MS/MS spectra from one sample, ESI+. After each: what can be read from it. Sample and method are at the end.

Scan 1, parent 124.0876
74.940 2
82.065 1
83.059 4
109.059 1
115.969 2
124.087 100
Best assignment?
Composition C6H10N3+; not identified further. tR 487 s.

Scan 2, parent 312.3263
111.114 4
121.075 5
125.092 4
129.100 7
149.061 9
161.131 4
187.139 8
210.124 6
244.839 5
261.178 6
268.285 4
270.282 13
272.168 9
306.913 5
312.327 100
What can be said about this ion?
Tentative composition C20H42NO+. tR 490 s.

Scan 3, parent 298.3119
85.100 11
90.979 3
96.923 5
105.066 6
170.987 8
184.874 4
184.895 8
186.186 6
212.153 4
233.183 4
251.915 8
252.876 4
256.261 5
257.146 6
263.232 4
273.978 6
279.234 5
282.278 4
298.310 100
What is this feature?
Tentative composition C19H40NO+. tR 485 s.

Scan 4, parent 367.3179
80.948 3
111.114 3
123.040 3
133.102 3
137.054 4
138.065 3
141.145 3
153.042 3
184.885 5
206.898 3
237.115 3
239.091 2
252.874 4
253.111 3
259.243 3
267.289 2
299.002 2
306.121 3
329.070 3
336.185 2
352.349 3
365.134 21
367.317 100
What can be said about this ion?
Tentative composition C21H44NaO3+. This scan alone may not settle the call. tR 483 s.

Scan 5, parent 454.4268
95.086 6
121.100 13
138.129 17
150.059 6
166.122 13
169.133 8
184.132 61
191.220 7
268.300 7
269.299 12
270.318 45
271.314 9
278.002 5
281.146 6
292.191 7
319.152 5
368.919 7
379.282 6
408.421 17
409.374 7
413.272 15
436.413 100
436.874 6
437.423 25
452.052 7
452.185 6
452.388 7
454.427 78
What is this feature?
Composition C28H56NO3+; not identified further. This scan alone may not settle the call. Confidence 0.94. tR 492 s.
Peak formulas, by exact mass: 95.086 = C7H11+; 121.100 = C9H13+; 166.122 = C10H16NO+; 268.300 = C18H38N+; 408.421 = C27H54NO+ (loss of CH2O2); 436.413 = C28H54NO2+ (loss of H2O); 454.427 = C28H56NO3+ precursor

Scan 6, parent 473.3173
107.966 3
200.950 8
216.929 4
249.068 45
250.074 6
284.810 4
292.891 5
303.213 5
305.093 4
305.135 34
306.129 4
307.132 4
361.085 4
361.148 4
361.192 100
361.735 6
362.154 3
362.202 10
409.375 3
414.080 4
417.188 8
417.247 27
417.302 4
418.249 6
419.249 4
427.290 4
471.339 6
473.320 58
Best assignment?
Likely formula C29H45O3P ([M+H]+, ion C29H46O3P+). This scan alone may not settle the call. Confidence 0.88. tR 494 s.
Peak formulas, by exact mass: 249.068 = C13H14O3P+; 361.192 = C21H30O3P+; 473.320 = C29H46O3P+ precursor
Possible structures for C29H45O3P [M+H]+ (probability): CC(C)(C)c1ccc(OP(C)(=O)Oc2ccc(C(C)(C)C)cc2C(C)(C)C)c(C(C)(C)C)c1 (22%); bis(2,4-ditert-butylphenyl) methyl phosphite, COP(Oc1ccc(C(C)(C)C)cc1C(C)(C)C)Oc1ccc(C(C)(C)C)cc1C(C)(C)C (12%); Cc1cc(C(C)(C)C)c(OP(O)Oc2ccc(C(C)(C)C)cc2C(C)(C)C)c(C(C)(C)C)c1 (10%); not listed (56%)

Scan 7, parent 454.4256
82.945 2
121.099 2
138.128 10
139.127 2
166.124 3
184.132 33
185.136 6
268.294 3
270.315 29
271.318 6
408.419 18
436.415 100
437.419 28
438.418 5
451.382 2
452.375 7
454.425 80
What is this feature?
Tentatively 10-(octadecylamino)-10-oxodecanoic acid, CCCCCCCCCCCCCCCCCCNC(=O)CCCCCCCCC(=O)O or a related isomer (C28H55NO3, [M+H]+). Likely class: Fatty Acyls. Confidence 0.66. tR 494 s.
Peak formulas, by exact mass: 138.128 = C9H16N+; 184.132 = C10H18NO2+; 270.315 = C18H40N+; 408.419 = C27H54NO+ (loss of CH2O2); 436.415 = C28H54NO2+ (loss of H2O); 454.425 = C28H56NO3+ precursor
Possible structures for C28H55NO3 [M+H]+ (probability): 10-(octadecylamino)-10-oxodecanoic acid, CCCCCCCCCCCCCCCCCCNC(=O)CCCCCCCCC(=O)O (66%); not listed (34%)

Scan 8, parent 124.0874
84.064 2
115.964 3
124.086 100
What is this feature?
Tentative composition C6H10N3+. This scan alone may not settle the call. tR 484 s.

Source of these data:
Source: Homo sapiens
Mass spectrometer: impact
Study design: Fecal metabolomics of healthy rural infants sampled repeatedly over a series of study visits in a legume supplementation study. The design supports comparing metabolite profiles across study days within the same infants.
Time: day 18
Clinical group: healthy
Extract: ethanol-water (9:1)
Method: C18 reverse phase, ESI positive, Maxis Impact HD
Material: feces
Study: Malawi Legume Study
